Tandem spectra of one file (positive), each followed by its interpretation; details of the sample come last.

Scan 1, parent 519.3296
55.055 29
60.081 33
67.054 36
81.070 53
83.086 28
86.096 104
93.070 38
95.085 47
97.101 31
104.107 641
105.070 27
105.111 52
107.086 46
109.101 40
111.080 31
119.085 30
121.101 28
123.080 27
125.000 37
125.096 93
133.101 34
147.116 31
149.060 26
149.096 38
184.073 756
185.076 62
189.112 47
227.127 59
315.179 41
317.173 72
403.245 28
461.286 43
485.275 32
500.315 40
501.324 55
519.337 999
Small ions: 149.096 C10H13O+, 125.096 C8H13O+, 109.101 C8H13+, 107.086 C8H11+, 104.107 C5H14NO+, 95.085 C7H11+, 86.096 C5H12N+, 81.070 C6H9+. No confident formula. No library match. RT = 5.9 min

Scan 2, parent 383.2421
55.055 150 C4H7+
59.049 110 C3H7O+
67.054 335 C5H7+
69.070 211 C5H9+
71.049 136 C4H7O+
71.086 146 C5H11+
79.054 131 C6H7+
81.070 308 C6H9+
83.085 324 C6H11+
85.065 125 C5H9O+
93.070 266 C7H9+
95.049 120 C6H7O+
95.086 431 C7H11+
97.101 201 C7H13+
99.044 230 C5H7O2+
99.081 117 C6H11O+
105.034 609 C7H5O+
107.086 250 C8H11+
109.101 387 C8H13+
111.080 150 C7H11O+
119.086 158 C9H11+
121.101 197 C9H13+
125.096 257 C8H13O+
135.117 185 C10H15+
139.075 138 C8H11O2+
149.060 999 C9H9O2+
163.112 121 C11H15O+
183.102 110 C10H15O3+
189.112 201 C9H17O4+ (loss of C12H18O2)
193.122 868 C12H17O2+ (loss of C9H18O4)
250.067 243
291.196 169 C18H27O3+ (loss of C3H8O3)
338.306 187
355.104 277
365.234 250
383.245 690 C21H35O6+ (precursor)
Best ion formula, uncertain: C21H35O6+. Another ion of the same compound would help confirm this. Estimated probability 0.79. RT = 5.9 min

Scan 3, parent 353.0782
55.055 54 C4H7+
57.070 115 C4H9+
67.054 180 C5H7+
69.070 105 C5H9+
69.973 106
69.977 51
71.086 141 C5H11+
81.070 265 C6H9+
83.085 158 C6H11+
93.070 140 C7H9+
95.085 266 C7H11+
97.101 62 C7H13+
99.044 50 C5H7O2+
99.080 106 C6H11O+
105.033 263 C7H5O+
107.086 143 C8H11+
109.101 247 C8H13+
121.064 53 C8H9O+
121.101 133 C9H13+
123.080 105 C8H11O+
123.117 94
125.096 53 C8H13O+
133.101 60 C10H13+
135.117 97 C10H15+
137.096 108 C9H13O+
142.939 146 C2KO5+
149.059 52 C9H9O2+
149.132 51
151.112 49 C10H15O+
183.102 50 C10H15O3+ (loss of C8H3KO2)
230.139 62
267.016 110
311.128 249
317.210 48
333.146 103
353.078 999 C18H18KO5+ (precursor)
C18H18KO5+; most likely C18H18O5 as [M+K]+. No structure assigned. A better scan would help confirm this. Estimated probability 0.72. RT = 6.0 min

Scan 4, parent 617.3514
55.054 80 C4H7+
67.054 75 C5H7+
69.070 53 C5H9+
81.070 106 C6H9+
83.086 101 C6H11+
93.070 84 C7H9+
95.085 51 C7H11+
97.065 54 C6H9O+
97.101 418 C7H13+
107.086 132 C8H11+
121.101 182 C9H13+
125.096 654 C8H13O+
135.081 61 C9H11O+
139.112 284 C9H15O+
149.096 49 C10H13O+
153.091 236 C9H13O2+
167.106 64 C10H15O2+
171.101 108 C9H15O3+
189.112 684 C9H17O4+
203.128 367 C10H19O4+
227.128 999 C12H19O4+
228.131 62
241.143 520 C13H21O4+
245.138 107 C12H21O5+
379.211 48 C21H31O6+
393.227 96 C22H33O6+
397.222 246 C21H33O7+
411.238 555 C22H35O7+
412.241 86
415.233 332 C21H35O8+
429.248 542 C22H37O8+ (loss of C9H16O4)
430.251 66
563.321 134 C31H47O9+ (loss of 3 H2O)
581.332 230 C31H49O10+ (loss of 2 H2O)
582.337 48
599.342 207 C31H51O11+ (loss of H2O)
Best ion formula, uncertain: C31H53O12+. RT = 6.0 min

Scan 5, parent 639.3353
55.055 18 C4H7+
67.054 14 C5H7+
69.070 15 C5H9+
81.070 22 C6H9+
83.085 22 C6H11+
93.070 17 C7H9+
95.085 17 C7H11+
97.101 44 C7H13+
105.033 13 C7H5O+
107.085 32 C8H11+
109.101 22 C8H13+
111.080 13 C7H11O+
119.085 12 C9H11+
121.101 23 C9H13+
123.080 14 C8H11O+
125.096 80 C8H13O+
133.101 20 C10H13+
139.111 14 C9H15O+
149.060 27 C9H9O2+
151.112 13 C10H15O+
153.091 14 C9H13O2+
163.112 12 C11H15O+
189.112 67 C9H17O4+
197.078 13 C8H14NaO4+
203.128 15 C10H19O4+
211.094 122 C9H16NaO4+
225.110 60 C10H18NaO4+
227.127 88 C12H19O4+
241.143 28 C13H21O4+
373.037 16 C12H14NaO12+
423.199 14 C20H32NaO8+
437.215 87 C21H34NaO8+
451.229 170 C22H36NaO8+ (loss of C9H16O4)
452.229 25
465.246 14 C23H38NaO8+ (loss of C8H14O4)
639.333 999 C31H52NaO12+ (precursor)
Best ion formula, uncertain: C31H52NaO12+. RT = 6.0 min

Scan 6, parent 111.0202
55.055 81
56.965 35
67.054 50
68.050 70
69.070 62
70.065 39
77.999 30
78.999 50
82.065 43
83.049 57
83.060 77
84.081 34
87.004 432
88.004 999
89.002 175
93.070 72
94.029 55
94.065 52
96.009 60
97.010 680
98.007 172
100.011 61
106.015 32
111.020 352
No confident formula. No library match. RT = 6.0 min

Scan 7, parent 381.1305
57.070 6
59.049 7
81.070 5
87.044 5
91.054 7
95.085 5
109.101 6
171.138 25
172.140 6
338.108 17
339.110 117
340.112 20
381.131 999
Ion formula C20H22NaO6+; adduct and structure open. Another ion of the same compound would help confirm this. RT = 6.0 min

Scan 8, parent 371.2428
55.055 186 C4H7+
57.070 896 C4H9+
67.054 208 C5H7+
69.034 67 C4H5O+
69.070 78 C5H9+
79.054 71 C6H7+
81.070 133 C6H9+
83.086 214 C6H11+
89.060 80 C4H9O2+
93.070 152 C7H9+
95.085 109 C7H11+
97.101 635 C7H13+
105.034 61 C7H5O+
106.050 52
107.085 219 C8H11+
109.101 311 C8H13+
111.081 62 C7H11O+
125.096 726 C8H13O+
126.099 46
127.112 487 C8H15O+
133.086 46 C6H13O3+
135.080 66 C9H11O+
143.107 68 C8H15O2+
149.060 43 C9H9O2+
153.091 62 C9H13O2+
171.101 68 C9H15O3+
173.117 62 C9H17O3+ (loss of C11H18O3)
189.112 656 C9H17O4+ (loss of C11H18O2)
189.164 92 C14H21+ (loss of C6H14O6)
207.175 88 C14H23O+ (loss of C6H12O5)
227.128 217 C12H19O4+ (loss of C8H16O2)
243.195 75 C14H27O3+ (loss of C6H8O3)
268.263 814
269.267 80
283.261 51
371.243 999 C20H35O6+ (precursor)
Best ion formula, uncertain: C20H35O6+. Estimated probability 0.88. RT = 6.0 min

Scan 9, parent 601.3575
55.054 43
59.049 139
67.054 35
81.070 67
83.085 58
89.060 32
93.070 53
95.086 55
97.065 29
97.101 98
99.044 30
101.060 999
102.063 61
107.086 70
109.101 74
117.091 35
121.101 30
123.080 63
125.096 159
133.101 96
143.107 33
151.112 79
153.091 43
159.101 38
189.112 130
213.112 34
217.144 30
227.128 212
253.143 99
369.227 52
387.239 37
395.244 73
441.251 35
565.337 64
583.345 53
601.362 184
Ranked ion formulas (unconfirmed): C31H53O11+, score 0.89. Under C31H53O11+: peaks explained: 565.337 C31H49O9+, 395.244 C22H35O6+, 369.227 C20H33O6+, 253.143 C14H21O4+, 227.128 C12H19O4+, 189.112 C9H17O4+, 153.091 C9H13O2+, 151.112 C10H15O+, 133.101 C10H13+, 125.096 C8H13O+, 123.080 C8H11O+, 109.101 C8H13+, 107.086 C8H11+, 101.060 C5H9O2+, 97.101 C7H13+, 95.086 C7H11+, 93.070 C7H9+, 83.085 C6H11+, 81.070 C6H9+, 59.049 C3H7O+, 55.054 C4H7+. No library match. RT = 6.0 min

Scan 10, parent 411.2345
57.070 33 C4H9+
59.049 20 C3H7O+
67.054 24 C5H7+
69.070 19 C5H9+
71.049 15 C4H7O+
81.070 37 C6H9+
83.085 22 C6H11+
93.070 32 C7H9+
95.049 15 C6H7O+
95.086 42 C7H11+
97.101 21 C7H13+
99.044 28 C5H7O2+
99.080 15 C6H11O+
107.086 27 C8H11+
109.065 16 C7H9O+
109.101 29 C8H13+
111.080 21 C7H11O+
119.086 17 C9H11+
121.101 20 C9H13+
123.081 13 C8H11O+
125.096 32 C8H13O+
127.112 34 C8H15O+
135.117 15 C10H15+
139.982 30
140.030 19
147.116 14 C11H15+
149.059 24 C9H9O2+
165.127 13 C11H17O+
171.138 21 C10H19O2+
189.111 14 C9H17O4+
201.148 92 C11H21O3+
211.094 174 C9H16NaO4+
267.120 53 C12H20NaO5+ (loss of C8H16O2)
343.163 23
366.179 13
411.235 999 C20H36NaO7+ (precursor)
Best ion formula, uncertain: C20H36NaO7+. RT = 6.0 min

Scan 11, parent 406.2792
55.055 64 C4H7+
57.034 50 C3H5O+
57.070 222 C4H9+
67.054 50 C5H7+
69.070 68 C5H9+
71.086 58 C5H11+
81.070 81 C6H9+
83.085 89 C6H11+
93.070 60 C7H9+
95.086 80 C7H11+
97.101 194 C7H13+
99.081 49 C6H11O+
105.033 69 C7H5O+
107.085 112 C8H11+
109.101 77 C8H13+
121.101 49 C9H13+
125.096 350 C8H13O+
127.112 219 C8H15O+
133.101 27
135.081 27
149.059 133 C9H9O2+
150.063 28
153.091 45 C9H13O2+
171.101 53 C9H15O3+
189.112 410 C9H17O4+
201.148 999 C11H21O3+
202.152 77
227.128 597
228.131 54
245.138 628 C12H21O5+ (loss of C8H19NO2)
246.142 45
249.148 28
302.225 95
365.136 69
371.243 374 C20H35O6+ (loss of H2O + NH3)
372.247 46
Best ion formula, uncertain: C20H40NO7+. RT = 6.1 min

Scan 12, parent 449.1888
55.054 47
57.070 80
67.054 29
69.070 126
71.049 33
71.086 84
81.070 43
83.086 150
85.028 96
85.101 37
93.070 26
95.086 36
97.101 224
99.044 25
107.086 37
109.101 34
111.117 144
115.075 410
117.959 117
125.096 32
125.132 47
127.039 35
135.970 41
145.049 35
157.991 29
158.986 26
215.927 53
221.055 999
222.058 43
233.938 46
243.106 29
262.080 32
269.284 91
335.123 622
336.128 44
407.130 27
Small ions: 115.075 C6H11O2+, 111.117 C8H15+, 97.101 C7H13+, 85.028 C4H5O2+, 83.086 C6H11+, 71.086 C5H11+, 69.070 C5H9+, 57.070 C4H9+. No confident formula. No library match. RT = 6.1 min

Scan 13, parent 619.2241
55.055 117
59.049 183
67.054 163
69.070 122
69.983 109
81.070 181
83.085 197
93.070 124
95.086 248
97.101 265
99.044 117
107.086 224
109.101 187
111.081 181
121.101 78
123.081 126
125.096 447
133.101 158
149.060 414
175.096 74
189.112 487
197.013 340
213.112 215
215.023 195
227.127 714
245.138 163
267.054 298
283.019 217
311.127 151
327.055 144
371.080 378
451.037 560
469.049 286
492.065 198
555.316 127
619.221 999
Small ions: 133.101 C10H13+, 125.096 C8H13O+, 123.081 C8H11O+, 121.101 C9H13+, 111.081 C7H11O+, 109.101 C8H13+, 107.086 C8H11+, 99.044 C5H7O2+, 97.101 C7H13+, 95.086 C7H11+, 93.070 C7H9+, 83.085 C6H11+, 81.070 C6H9+, 69.070 C5H9+, 67.054 C5H7+, 59.049 C3H7O+, 55.055 C4H7+. No confident formula. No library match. RT = 6.1 min

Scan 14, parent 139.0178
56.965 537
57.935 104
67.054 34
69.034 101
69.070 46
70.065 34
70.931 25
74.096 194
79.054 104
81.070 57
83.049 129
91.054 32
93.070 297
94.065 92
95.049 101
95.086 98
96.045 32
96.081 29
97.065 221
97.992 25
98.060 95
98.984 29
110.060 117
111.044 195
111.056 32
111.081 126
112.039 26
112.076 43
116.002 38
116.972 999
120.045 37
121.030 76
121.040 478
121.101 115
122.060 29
No confident formula. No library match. RT = 6.1 min

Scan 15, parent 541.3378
55.055 176 C4H7+
59.049 93 C3H7O+
67.054 478 C5H7+
69.034 67 C4H5O+
69.070 61 C5H9+
71.049 62 C4H7O+
79.054 103 C6H7+
81.070 147 C6H9+
83.085 206 C6H11+
85.065 59 C5H9O+
91.054 59 C7H7+
93.070 115 C7H9+
95.086 119 C7H11+
97.101 569 C7H13+
107.085 238 C8H11+
109.101 712 C8H13+
111.080 77 C7H11O+
119.085 95 C9H11+
123.081 56 C8H11O+
125.096 939 C8H13O+
127.112 52 C8H15O+
135.080 69 C9H11O+
143.107 211 C8H15O2+
153.091 209 C9H13O2+
155.107 93 C9H15O2+
171.101 112 C9H15O3+
173.117 226 C9H17O3+
189.112 999 C9H17O4+
227.128 431 C12H19O4+
277.179 63 C17H25O3+
353.232 177 C20H33O5+ (loss of C9H16O4)
369.227 563 C20H33O6+ (loss of C9H16O3)
370.232 69
399.238 346 C21H35O7+ (loss of C8H14O2)
523.324 109
541.338 742 C29H49O9+ (precursor)
Best ion formula, uncertain: C29H49O9+. A better scan would help confirm this. Estimated probability 0.75. RT = 6.1 min

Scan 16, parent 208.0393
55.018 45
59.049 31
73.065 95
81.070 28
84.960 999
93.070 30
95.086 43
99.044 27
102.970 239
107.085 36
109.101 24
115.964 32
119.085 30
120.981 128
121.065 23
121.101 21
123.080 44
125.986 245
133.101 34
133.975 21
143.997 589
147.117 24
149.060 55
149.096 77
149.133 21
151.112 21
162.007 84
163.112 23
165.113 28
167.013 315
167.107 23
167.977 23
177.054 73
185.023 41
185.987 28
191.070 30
Probably not a sample metabolite as such: calcium adduct ion, CaC7H10N3O2+. Estimated probability 0.63. RT = 6.1 min

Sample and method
Source given for the study: built environment
Mass spectrometer: Q Exactive
Preparation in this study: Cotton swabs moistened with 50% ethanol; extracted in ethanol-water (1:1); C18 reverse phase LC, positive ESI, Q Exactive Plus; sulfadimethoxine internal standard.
Material: metal surface swab
Method: C18 positive ESI Q Exactive Plus
Surface location: building_door_handle
Extract: 50% ethanol
Setting: research building
Dataset: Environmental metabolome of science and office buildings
